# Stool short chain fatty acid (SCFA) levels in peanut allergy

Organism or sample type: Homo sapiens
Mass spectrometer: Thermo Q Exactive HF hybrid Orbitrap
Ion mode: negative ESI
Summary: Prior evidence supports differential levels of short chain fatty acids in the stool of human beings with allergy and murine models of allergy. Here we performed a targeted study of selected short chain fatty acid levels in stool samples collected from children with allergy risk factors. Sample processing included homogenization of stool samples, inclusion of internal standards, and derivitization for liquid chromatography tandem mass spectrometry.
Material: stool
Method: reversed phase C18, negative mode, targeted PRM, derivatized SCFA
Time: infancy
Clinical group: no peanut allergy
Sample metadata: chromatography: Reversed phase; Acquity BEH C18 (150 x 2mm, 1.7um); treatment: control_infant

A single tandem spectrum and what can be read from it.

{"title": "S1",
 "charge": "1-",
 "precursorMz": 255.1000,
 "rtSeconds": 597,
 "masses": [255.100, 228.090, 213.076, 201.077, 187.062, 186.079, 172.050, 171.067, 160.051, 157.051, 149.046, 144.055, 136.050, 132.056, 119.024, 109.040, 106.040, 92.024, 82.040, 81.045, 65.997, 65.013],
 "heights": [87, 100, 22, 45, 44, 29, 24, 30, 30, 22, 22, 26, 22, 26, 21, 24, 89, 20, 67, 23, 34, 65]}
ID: Neutral losses: HCN to 228.090. By mass alone: 171.067 C9H7N4-, 149.046 C6H5N4O-, 132.056 C7H6N3-.
